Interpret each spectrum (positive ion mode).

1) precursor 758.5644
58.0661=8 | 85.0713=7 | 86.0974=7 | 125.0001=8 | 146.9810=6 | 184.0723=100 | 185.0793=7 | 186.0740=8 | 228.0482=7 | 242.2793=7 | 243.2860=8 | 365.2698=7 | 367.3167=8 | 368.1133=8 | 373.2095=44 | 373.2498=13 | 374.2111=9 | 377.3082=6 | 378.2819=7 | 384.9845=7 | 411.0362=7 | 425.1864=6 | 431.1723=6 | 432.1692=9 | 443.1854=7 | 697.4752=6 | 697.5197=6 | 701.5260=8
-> Best ion formula, uncertain: C42H81NO8P+. Retention 509 s.
Peak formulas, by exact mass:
- 58.0661: C3H8N+
- 125.0001: C2H6O4P+
- 184.0723: C5H15NO4P+
- 365.2698: C22H37O4+
- 373.2498: C20H38O4P+
- 697.5197: C40H74O7P+ (loss of C2H7NO)

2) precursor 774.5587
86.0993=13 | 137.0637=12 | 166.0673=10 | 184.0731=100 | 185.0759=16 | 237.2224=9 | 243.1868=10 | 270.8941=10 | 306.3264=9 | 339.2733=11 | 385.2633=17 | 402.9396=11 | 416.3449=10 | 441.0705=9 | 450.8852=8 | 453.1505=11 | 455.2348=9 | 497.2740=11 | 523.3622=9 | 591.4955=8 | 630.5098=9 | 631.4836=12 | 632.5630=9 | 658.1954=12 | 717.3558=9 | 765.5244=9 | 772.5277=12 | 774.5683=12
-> Best ion formula, uncertain: C42H81NO9P+. This scan alone may not settle the call. Retention 526 s.
Peak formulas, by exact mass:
- 184.0731: C5H15NO4P+
- 237.2224: C16H29O+
- 591.4955: C37H67O5+
- 630.5098: C39H68NO5+
- 631.4836: C39H68O4P+
- 632.5630: C40H74NO4+
- 774.5683: precursor

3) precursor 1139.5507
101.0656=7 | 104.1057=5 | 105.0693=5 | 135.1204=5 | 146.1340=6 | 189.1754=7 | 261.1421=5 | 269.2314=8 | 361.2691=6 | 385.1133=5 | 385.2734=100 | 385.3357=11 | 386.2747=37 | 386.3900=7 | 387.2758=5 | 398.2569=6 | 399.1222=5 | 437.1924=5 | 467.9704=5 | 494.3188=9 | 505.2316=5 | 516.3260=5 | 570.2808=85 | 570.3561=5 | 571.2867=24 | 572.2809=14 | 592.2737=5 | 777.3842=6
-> A weak lead: LPS 22:6, C28H44NO9P, [2M+H]+. Another ion of the same compound would help confirm this. Retention 385 s.
Peak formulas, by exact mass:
- 105.0693: C8H9+
- 361.2691: C18H37N2O5+
- 398.2569: C18H42NO4P2+

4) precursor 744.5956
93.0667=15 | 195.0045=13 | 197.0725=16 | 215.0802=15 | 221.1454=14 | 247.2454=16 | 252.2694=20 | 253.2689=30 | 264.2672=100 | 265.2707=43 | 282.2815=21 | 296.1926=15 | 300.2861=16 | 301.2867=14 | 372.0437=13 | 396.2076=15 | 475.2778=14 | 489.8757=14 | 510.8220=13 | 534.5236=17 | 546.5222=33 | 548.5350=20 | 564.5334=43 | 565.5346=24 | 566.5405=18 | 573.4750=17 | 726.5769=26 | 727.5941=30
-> A weak lead: HexCer 36:1;O3, C42H81NO9, [M+H]+. Retention 706 s.

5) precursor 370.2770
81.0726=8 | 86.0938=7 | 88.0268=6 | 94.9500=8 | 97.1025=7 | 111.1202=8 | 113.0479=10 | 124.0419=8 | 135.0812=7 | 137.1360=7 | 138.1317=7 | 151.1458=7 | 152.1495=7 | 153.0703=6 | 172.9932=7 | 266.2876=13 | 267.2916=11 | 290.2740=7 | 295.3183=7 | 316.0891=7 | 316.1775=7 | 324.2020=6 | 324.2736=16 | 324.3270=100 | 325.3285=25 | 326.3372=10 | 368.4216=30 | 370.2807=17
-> Neutral losses: CH2O2 to 324.2736. By mass alone: 135.0812 C9H11O+. Retention 475 s.

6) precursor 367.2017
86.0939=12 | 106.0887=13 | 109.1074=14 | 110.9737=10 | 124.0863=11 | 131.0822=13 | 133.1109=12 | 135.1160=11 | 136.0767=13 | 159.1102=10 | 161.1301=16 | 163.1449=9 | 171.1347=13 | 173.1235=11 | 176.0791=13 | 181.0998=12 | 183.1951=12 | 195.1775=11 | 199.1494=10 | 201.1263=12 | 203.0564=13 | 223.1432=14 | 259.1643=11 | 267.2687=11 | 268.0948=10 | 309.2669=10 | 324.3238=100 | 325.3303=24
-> By mass alone: 136.0767 C8H10NO+, 135.1160 C10H15+, 124.0863 C6H10N3+. Retention 507 s.

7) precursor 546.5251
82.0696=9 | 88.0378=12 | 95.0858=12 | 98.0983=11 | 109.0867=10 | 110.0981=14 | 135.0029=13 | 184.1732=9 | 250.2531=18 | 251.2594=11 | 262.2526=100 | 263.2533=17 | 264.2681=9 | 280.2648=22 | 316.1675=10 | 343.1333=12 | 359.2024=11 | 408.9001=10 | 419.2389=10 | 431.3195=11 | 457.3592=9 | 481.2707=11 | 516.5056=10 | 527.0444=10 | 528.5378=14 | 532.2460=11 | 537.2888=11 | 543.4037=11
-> C36H68NO2+; most likely C36H69NO3 as [M+H-H2O]+. No structure assigned. Retention 768 s.

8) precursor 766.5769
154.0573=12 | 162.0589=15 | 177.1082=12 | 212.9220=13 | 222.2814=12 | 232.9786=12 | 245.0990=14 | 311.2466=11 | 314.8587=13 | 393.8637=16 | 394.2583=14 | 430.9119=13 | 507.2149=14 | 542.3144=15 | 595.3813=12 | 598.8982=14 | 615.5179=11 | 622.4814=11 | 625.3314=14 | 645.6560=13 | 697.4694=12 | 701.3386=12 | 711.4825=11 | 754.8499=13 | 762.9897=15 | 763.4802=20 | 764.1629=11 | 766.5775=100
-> Best ion formula, uncertain: C42H81NNaO9+. Another ion of the same compound would help confirm this. Some main peaks are unassigned, so the spectrum may be mixed. Retention 704 s.

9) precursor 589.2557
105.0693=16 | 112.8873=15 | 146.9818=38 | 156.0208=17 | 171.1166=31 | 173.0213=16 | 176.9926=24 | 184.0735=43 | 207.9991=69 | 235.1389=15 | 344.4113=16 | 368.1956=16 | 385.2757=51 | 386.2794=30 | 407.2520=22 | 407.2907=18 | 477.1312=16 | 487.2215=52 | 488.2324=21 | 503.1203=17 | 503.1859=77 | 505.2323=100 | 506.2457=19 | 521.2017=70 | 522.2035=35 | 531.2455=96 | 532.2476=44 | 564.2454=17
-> By mass alone: 171.1166 C13H15+, 105.0693 C8H9+. Retention 391 s.

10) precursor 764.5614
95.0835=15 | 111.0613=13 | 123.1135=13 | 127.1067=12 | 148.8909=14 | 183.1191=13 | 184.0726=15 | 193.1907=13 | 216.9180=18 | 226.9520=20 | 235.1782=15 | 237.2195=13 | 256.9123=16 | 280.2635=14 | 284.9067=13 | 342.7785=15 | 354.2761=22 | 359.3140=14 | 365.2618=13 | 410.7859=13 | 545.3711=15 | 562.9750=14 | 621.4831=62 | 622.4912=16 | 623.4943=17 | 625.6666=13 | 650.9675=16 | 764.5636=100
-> Best ion formula, uncertain: C42H79NNaO9+. Another ion of the same compound would help confirm this. Retention 650 s.

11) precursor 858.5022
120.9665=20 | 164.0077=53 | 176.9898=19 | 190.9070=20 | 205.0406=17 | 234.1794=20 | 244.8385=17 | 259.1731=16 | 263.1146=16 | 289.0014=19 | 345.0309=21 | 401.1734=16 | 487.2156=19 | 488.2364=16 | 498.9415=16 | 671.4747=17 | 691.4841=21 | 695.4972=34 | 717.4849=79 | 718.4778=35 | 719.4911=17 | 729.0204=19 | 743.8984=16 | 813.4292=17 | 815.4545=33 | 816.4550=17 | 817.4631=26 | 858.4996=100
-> Likely the lipid PE 44:12 (C49H74NO8P, [M+Na]+). Another ion of the same compound would help confirm this. Retention 608 s.
Peak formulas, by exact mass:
- 164.0077: C2H8NNaO4P+
- 263.1146: C14H17NO4+•
- 717.4849: C47H66NaO4+
- 815.4545: C46H67NNaO8P+•
- 816.4550: C46H68NNaO8P+ (loss of C3H6)
- 817.4631: C46H69NNaO8P+•
- 858.4996: precursor

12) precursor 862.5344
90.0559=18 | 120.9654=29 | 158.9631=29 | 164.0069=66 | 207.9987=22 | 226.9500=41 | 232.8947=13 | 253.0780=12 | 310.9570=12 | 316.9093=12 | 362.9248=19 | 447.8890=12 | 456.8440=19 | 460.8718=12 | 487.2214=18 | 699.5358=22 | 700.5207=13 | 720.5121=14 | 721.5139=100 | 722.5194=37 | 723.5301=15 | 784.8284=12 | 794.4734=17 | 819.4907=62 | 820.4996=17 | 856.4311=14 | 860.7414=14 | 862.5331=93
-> Best ion formula, uncertain: C49H78NNaO8P+. Retention 792 s.

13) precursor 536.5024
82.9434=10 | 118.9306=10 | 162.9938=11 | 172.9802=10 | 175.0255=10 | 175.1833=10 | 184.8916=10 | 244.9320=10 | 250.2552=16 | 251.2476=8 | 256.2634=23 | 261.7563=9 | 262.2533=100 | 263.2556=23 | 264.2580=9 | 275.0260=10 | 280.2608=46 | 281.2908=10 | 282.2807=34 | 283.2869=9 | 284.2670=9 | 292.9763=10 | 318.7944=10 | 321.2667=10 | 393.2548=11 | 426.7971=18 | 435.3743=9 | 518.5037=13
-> A weak lead: Cer 34:2;O2, C34H65NO3, [M+H]+. Retention 693 s.

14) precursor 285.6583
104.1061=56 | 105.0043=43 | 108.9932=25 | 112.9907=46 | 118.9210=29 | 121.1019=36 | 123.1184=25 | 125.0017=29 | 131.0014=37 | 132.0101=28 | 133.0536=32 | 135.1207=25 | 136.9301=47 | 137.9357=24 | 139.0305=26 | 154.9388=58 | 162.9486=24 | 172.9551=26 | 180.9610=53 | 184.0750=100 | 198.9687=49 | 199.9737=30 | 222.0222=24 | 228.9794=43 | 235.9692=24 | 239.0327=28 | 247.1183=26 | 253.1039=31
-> Unassigned. Retention 406 s.

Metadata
Source: Mus musculus
MS platform: maXis
Method: extraction methanol-water (1:1); C18 positive ESI
Sex: female
Health: healthy
Extract: methanol-water (1:1)
Genotype: specific pathogen free
Data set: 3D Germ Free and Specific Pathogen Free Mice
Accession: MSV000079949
